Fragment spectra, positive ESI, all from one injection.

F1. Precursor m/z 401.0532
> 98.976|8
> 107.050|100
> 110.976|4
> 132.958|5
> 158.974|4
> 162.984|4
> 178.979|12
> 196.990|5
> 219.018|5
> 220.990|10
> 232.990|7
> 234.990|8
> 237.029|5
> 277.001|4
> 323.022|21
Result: Likely metal adduct ion. Confidence 0.50. Collision energy 27.5.

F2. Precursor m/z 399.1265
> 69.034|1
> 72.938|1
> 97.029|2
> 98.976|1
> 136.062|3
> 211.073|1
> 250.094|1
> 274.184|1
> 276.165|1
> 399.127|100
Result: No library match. Candidate ion formulas, none certain: C14H19N6O8+ (score 0.33, explains 67%). Small ions: 136.062 C5H6N5+, 97.029 C5H5O2+, 69.034 C4H5O+. Commonly read as 136.062 (protonated adenine), though other structures fit. Collision energy 27.5.

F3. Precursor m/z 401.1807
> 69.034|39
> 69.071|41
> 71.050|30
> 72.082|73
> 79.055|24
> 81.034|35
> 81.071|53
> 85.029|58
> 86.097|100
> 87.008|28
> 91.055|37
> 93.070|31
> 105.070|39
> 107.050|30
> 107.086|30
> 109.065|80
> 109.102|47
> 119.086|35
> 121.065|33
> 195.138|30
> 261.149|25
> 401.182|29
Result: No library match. No formula scored well. Small ions: 121.065 C8H9O+, 119.086 C9H11+, 109.102 C8H13+, 109.065 C7H9O+, 107.086 C8H11+, 107.050 C7H7O+, 105.070 C8H9+, 93.070 C7H9+, 91.055 C7H7+, 87.008 C3H3O3+, 86.097 C5H12N+, 85.029 C4H5O2+, 81.071 C6H9+, 81.034 C5H5O+, 79.055 C6H7+. Commonly read as 91.055 (benzyl or tropylium), 86.097 (leucine or isoleucine immonium), though other structures fit. Collision energy 27.5.

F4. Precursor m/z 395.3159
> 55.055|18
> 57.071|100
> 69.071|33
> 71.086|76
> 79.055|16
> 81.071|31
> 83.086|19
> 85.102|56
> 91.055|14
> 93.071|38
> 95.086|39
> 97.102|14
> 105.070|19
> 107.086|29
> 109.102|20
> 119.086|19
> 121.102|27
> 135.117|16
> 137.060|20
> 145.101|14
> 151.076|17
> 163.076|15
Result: C24H43O4+; most likely C24H42O4 as [M+H]+. No structure assigned. Confidence 0.76. Collision energy 27.5.
Assigned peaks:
- 55.055: C4H7+
- 57.071: C4H9+
- 69.071: C5H9+
- 71.086: C5H11+
- 79.055: C6H7+
- 81.071: C6H9+
- 83.086: C6H11+
- 85.102: C6H13+
- 91.055: C7H7+
- 93.071: C7H9+
- 95.086: C7H11+
- 97.102: C7H13+
- 105.070: C8H9+
- 107.086: C8H11+
- 109.102: C8H13+
- 119.086: C9H11+
- 121.102: C9H13+
- 135.117: C10H15+
- 137.060: C8H9O2+
- 145.101: C11H13+
- 151.076: C9H11O2+
- 163.076: C10H11O2+

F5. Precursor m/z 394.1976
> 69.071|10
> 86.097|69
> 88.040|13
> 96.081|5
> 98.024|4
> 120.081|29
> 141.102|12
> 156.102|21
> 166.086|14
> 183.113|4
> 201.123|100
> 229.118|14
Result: [M+H]+ of C19H27N3O6; a weak lead is Asp-Ile-Phe, CCC(C)C(NC(=O)C(N)CC(=O)O)C(=O)NC(Cc1ccccc1)C(=O)O or something close to it. Confidence 0.51. Collision energy 27.5.
Ranked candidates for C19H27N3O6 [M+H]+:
- Asp-Ile-Phe, CCC(C)C(NC(=O)C(N)CC(=O)O)C(=O)NC(Cc1ccccc1)C(=O)O 0.51
- Asp-Leu-Phe, CC(C)CC(NC(=O)C(N)CC(=O)O)C(=O)NC(Cc1ccccc1)C(=O)O 0.07
- none of these 0.42
Assigned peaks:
- 69.071: C5H9+
- 86.097: C5H12N+
- 88.040: C3H6NO2+
- 96.081: C6H10N+
- 98.024: C4H4NO2+
- 120.081: C8H10N+
- 141.102: C7H13N2O+
- 156.102: C8H14NO2+
- 166.086: C9H12NO2+
- 183.113: C9H15N2O2+
- 201.123: C9H17N2O3+
- 229.118: C10H17N2O4+

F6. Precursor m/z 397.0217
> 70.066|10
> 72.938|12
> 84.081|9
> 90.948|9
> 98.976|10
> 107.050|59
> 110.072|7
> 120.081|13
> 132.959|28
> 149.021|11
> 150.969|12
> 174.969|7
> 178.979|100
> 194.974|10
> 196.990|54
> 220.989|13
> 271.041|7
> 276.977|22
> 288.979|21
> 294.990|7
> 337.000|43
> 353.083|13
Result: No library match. Candidate ion formulas, none certain: C10H14N4O9PS+ (score 0.23, explains 72%). Mass differences fit C2H4O2 to 337.000. Small ions: 120.081 C8H10N+, 110.072 C5H8N3+, 107.050 C7H7O+, 84.081 C5H10N+. Collision energy 27.5.

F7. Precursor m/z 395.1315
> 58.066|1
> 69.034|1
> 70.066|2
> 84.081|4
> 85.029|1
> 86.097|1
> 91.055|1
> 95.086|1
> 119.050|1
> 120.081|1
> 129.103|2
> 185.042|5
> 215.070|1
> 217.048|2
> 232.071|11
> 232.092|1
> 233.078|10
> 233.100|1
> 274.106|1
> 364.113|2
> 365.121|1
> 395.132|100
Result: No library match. Candidate ion formulas, none certain: C15H19N6O7+ (score 0.17, explains 92%). Mass differences fit C6H10O5 to 233.078. Small ions: 129.103 C6H13N2O+, 120.081 C8H10N+, 91.055 C7H7+, 86.097 C5H12N+, 85.029 C4H5O2+, 84.081 C5H10N+. Commonly read as 84.081 (lysine or pipecolate immonium), though other structures fit. Collision energy 27.5.

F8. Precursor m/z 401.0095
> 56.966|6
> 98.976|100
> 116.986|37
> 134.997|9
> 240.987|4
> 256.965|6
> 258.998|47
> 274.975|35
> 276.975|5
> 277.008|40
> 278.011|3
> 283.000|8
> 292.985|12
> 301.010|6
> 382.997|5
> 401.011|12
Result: Likely calcium adduct ion: CaC13H15NO9S+. Confidence 0.72. Collision energy 27.5.

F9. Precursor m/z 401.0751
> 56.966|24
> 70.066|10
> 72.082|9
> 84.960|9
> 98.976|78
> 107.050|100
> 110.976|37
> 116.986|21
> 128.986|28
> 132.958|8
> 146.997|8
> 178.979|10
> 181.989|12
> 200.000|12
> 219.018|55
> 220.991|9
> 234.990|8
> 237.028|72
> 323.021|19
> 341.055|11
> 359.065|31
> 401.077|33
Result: Likely calcium adduct ion: CaC15H21O10+. Confidence 0.75. Collision energy 27.5.

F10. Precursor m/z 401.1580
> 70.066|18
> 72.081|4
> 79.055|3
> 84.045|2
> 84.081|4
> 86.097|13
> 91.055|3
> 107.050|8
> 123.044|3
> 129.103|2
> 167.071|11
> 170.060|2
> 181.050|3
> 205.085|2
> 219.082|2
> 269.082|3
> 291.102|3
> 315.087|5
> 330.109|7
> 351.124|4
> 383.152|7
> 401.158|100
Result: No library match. No formula scored well. Small ions: 129.103 C6H13N2O+, 123.044 C7H7O2+, 107.050 C7H7O+, 91.055 C7H7+, 86.097 C5H12N+, 84.081 C5H10N+, 84.045 C4H6NO+, 79.055 C6H7+. Commonly read as 86.097 (leucine or isoleucine immonium), 84.081 (lysine or pipecolate immonium), though other structures fit. Collision energy 27.5.

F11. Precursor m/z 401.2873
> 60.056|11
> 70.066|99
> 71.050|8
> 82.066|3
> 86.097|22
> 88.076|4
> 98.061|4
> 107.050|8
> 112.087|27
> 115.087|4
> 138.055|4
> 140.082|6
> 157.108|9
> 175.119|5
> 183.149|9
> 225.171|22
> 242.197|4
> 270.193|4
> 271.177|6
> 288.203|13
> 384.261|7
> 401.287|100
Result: [M+H]+ of C18H36N6O4; a weak lead is Arg-Ile-Ile, CCC(C)C(NC(=O)C(NC(=O)C(N)CCCN=C(N)N)C(C)CC)C(=O)O or something close to it. Confidence 0.52. Collision energy 27.5.
Ranked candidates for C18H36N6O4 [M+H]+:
- Arg-Ile-Ile, CCC(C)C(NC(=O)C(NC(=O)C(N)CCCN=C(N)N)C(C)CC)C(=O)O 0.11
- Arg-Leu-Leu, CC(C)CC(NC(=O)C(CC(C)C)NC(=O)C(N)CCCN=C(N)N)C(=O)O 0.05
- Arg-Leu-Ile, CCC(C)C(NC(=O)C(CC(C)C)NC(=O)C(N)CCCN=C(N)N)C(=O)O 0.04
- none of these 0.80
Assigned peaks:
- 70.066: C4H8N+
- 71.050: C4H7O+
- 86.097: C5H12N+
- 88.076: C4H10NO+
- 98.061: C5H8NO+
- 107.050: C7H7O+
- 112.087: C5H10N3+
- 140.082: C6H10N3O+
- 157.108: C6H13N4O+
- 175.119: C6H15N4O2+
- 183.149: C10H19N2O+
- 225.171: C11H21N4O+
- 270.193: C12H24N5O2+
- 271.177: C12H23N4O3+
- 288.203: C12H26N5O3+
- 384.261: C18H34N5O4+
- 401.287: C18H37N6O4+ precursor

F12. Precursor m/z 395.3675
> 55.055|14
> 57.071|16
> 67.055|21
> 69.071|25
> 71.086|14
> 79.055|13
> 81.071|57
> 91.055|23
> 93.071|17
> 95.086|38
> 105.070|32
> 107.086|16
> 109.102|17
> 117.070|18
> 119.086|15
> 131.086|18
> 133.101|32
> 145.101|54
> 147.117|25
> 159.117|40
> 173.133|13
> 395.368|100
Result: C29H47+; most likely C29H50O2 as [M+H-2H2O]+. No structure assigned. Confidence 0.86. Collision energy 27.5.
Assigned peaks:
- 55.055: C4H7+
- 57.071: C4H9+
- 67.055: C5H7+
- 69.071: C5H9+
- 71.086: C5H11+
- 79.055: C6H7+
- 81.071: C6H9+
- 91.055: C7H7+
- 93.071: C7H9+
- 95.086: C7H11+
- 105.070: C8H9+
- 107.086: C8H11+
- 109.102: C8H13+
- 117.070: C9H9+
- 119.086: C9H11+
- 131.086: C10H11+
- 133.101: C10H13+
- 145.101: C11H13+
- 147.117: C11H15+
- 159.117: C12H15+
- 173.133: C13H17+
- 395.368: C29H47+ precursor

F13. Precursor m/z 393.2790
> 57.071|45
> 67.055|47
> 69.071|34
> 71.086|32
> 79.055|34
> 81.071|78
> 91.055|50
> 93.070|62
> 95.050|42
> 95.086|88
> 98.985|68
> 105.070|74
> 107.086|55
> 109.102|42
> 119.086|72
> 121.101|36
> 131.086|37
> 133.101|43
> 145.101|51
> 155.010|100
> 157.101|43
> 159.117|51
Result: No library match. No formula scored well. Small ions: 159.117 C12H15+, 157.101 C12H13+, 145.101 C11H13+, 133.101 C10H13+, 131.086 C10H11+, 121.101 C9H13+, 119.086 C9H11+, 109.102 C8H13+, 107.086 C8H11+, 105.070 C8H9+, 95.086 C7H11+, 95.050 C6H7O+, 93.070 C7H9+, 91.055 C7H7+, 81.071 C6H9+, 79.055 C6H7+. Commonly read as 91.055 (benzyl or tropylium), though other structures fit. Collision energy 27.5.

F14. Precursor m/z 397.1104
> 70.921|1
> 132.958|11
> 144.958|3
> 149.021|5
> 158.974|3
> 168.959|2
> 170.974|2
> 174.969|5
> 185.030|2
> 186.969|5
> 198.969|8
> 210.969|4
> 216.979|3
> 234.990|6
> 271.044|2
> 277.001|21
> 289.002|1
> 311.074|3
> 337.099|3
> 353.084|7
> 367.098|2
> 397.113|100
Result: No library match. No formula scored well. Collision energy 27.5.

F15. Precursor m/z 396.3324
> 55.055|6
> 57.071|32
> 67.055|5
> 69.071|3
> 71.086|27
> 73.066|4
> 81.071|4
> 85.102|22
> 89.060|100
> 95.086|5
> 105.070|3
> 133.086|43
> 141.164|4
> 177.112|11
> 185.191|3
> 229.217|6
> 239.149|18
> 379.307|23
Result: [M+NH4]+ of C20H42O6; a weak lead is 2-[2-[2-[2-(2-decoxyethoxy)ethoxy]ethoxy]ethoxy]ethanol, CCCCCCCCCCOCCOCCOCCOCCOCCO or something close to it. Confidence 0.52. Collision energy 27.5.
Ranked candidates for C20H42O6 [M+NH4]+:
- 2-[2-[2-[2-(2-decoxyethoxy)ethoxy]ethoxy]ethoxy]ethanol, CCCCCCCCCCOCCOCCOCCOCCOCCO 0.52
- CCCCC(C)CCCCOCCOCCOCCOCCOCCO 0.06
- CCCCCCC(C)CCOCCOCCOCCOCCOCCO 0.05
- CC(C)CCCCCCCOCCOCCOCCOCCOCCO 0.04
- CCCCCC(C)CCCOCCOCCOCCOCCOCCO 0.04
- none of these 0.29
Assigned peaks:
- 55.055: C4H7+
- 57.071: C4H9+
- 67.055: C5H7+
- 71.086: C5H11+
- 85.102: C6H13+
- 89.060: C4H9O2+
- 95.086: C7H11+
- 133.086: C6H13O3+
- 177.112: C8H17O4+
- 239.149: C10H23O6+
- 379.307: C20H43O6+

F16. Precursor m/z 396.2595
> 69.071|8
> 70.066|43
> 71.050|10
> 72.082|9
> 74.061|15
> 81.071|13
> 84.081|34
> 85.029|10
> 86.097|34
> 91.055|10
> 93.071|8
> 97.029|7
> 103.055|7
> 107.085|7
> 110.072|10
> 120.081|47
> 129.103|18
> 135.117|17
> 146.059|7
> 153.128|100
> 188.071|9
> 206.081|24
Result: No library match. No formula scored well. Small ions: 153.128 C10H17O+, 129.103 C6H13N2O+, 120.081 C8H10N+, 110.072 C5H8N3+, 103.055 C8H7+, 97.029 C5H5O2+, 93.071 C7H9+, 91.055 C7H7+, 86.097 C5H12N+, 85.029 C4H5O2+, 84.081 C5H10N+, 81.071 C6H9+, 69.071 C5H9+. Commonly read as 120.081 (phenylalanine immonium), 86.097 (leucine or isoleucine immonium), 84.081 (lysine or pipecolate immonium), though other structures fit. Collision energy 27.5.

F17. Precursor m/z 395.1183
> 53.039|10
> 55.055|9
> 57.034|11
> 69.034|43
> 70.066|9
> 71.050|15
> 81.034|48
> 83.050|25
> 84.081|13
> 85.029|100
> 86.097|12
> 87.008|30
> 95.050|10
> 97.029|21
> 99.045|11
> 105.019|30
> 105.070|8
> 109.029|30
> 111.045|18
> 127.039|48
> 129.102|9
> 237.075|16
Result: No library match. No formula scored well. Small ions: 129.102 C6H13N2O+, 127.039 C6H7O3+, 111.045 C6H7O2+, 109.029 C6H5O2+, 105.070 C8H9+, 105.019 C3H5O4+, 99.045 C5H7O2+, 97.029 C5H5O2+, 95.050 C6H7O+, 87.008 C3H3O3+, 86.097 C5H12N+, 85.029 C4H5O2+, 84.081 C5H10N+, 83.050 C5H7O+, 81.034 C5H5O+. Collision energy 27.5.

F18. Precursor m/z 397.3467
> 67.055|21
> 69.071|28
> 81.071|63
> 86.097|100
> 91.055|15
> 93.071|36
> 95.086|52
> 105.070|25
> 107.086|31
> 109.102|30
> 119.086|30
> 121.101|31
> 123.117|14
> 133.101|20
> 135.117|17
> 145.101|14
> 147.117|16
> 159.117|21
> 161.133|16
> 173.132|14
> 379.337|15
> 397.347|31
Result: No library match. No formula scored well. Mass differences fit H2O to 379.337. Small ions: 173.132 C13H17+, 161.133 C12H17+, 159.117 C12H15+, 145.101 C11H13+, 135.117 C10H15+, 133.101 C10H13+, 123.117 C9H15+, 121.101 C9H13+, 119.086 C9H11+, 109.102 C8H13+, 107.086 C8H11+, 105.070 C8H9+, 95.086 C7H11+, 93.071 C7H9+, 91.055 C7H7+, 86.097 C5H12N+, 81.071 C6H9+. Commonly read as 86.097 (leucine or isoleucine immonium), though other structures fit. Collision energy 27.5.

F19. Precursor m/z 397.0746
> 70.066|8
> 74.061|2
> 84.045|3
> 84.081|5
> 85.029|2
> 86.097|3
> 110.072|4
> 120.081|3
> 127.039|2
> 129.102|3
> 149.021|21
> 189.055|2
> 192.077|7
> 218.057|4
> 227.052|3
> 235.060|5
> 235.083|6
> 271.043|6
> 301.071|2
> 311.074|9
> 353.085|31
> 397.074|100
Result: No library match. No formula scored well. Mass differences fit CO2 to 353.085, C3H2O3 to 311.074. Small ions: 129.102 C6H13N2O+, 127.039 C6H7O3+, 120.081 C8H10N+, 110.072 C5H8N3+, 86.097 C5H12N+, 85.029 C4H5O2+, 84.081 C5H10N+, 84.045 C4H6NO+, 74.061 C3H8NO+. Commonly read as 84.081 (lysine or pipecolate immonium), though other structures fit. Collision energy 27.5.

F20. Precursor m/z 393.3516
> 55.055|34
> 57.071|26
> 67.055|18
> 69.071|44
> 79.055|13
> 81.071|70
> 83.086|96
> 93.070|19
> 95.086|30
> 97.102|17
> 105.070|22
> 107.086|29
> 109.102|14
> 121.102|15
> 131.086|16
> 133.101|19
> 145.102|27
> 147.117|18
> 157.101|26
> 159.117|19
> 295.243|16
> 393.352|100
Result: Best ion formula, uncertain: C29H45+. Confidence 0.83. Collision energy 27.5.
Ranked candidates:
- 7alpha-Hydroxystigmasterol, CCC(C=CC(C)C1CCC2C3C(O)C=C4CC(O)CCC4(C)C3CCC12C)C(C)C as [M+H-2H2O]+ 0.08
- CCC(C=CC(C)C1CCC2C3C=CC4=CC=CCC4(C)C3CCC12C)C(C)C as [M+H]+ 0.05
- CCC(C=CC(C)C1CCC2C3CC=C4CC(O)CC(O)C4(C)C3CCC12C)C(C)C as [M+H-2H2O]+ 0.05
- none of these 0.82
Assigned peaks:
- 55.055: C4H7+
- 57.071: C4H9+
- 67.055: C5H7+
- 69.071: C5H9+
- 79.055: C6H7+
- 81.071: C6H9+
- 83.086: C6H11+
- 93.070: C7H9+
- 95.086: C7H11+
- 97.102: C7H13+
- 105.070: C8H9+
- 107.086: C8H11+
- 109.102: C8H13+
- 121.102: C9H13+
- 131.086: C10H11+
- 133.101: C10H13+
- 145.102: C11H13+
- 147.117: C11H15+
- 157.101: C12H13+
- 159.117: C12H15+
- 295.243: C22H31+
- 393.352: C29H45+ precursor

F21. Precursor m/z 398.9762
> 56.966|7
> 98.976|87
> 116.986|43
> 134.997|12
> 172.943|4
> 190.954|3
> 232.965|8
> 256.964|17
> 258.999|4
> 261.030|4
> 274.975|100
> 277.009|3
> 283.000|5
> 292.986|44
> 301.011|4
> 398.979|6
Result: Likely inorganic or metal-containing ion. Confidence 0.80. Collision energy 27.5.

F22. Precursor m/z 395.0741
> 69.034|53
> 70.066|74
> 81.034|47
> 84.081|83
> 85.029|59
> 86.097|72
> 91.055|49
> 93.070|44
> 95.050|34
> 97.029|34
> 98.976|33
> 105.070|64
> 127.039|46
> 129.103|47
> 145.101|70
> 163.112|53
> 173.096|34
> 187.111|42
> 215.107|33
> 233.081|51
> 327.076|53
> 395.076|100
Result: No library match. No formula scored well. Small ions: 163.112 C11H15O+, 145.101 C11H13+, 129.103 C6H13N2O+, 127.039 C6H7O3+, 105.070 C8H9+, 97.029 C5H5O2+, 95.050 C6H7O+, 93.070 C7H9+, 91.055 C7H7+, 86.097 C5H12N+, 85.029 C4H5O2+, 84.081 C5H10N+, 81.034 C5H5O+. Commonly read as 91.055 (benzyl or tropylium), 86.097 (leucine or isoleucine immonium), 84.081 (lysine or pipecolate immonium), though other structures fit. Collision energy 27.5.

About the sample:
Source given for the study: Arundina graminifolia
Instrument: Q Exactive
Dataset: Reference metabolome of Arundina graminifolia, several tissues, redundant spectra removed
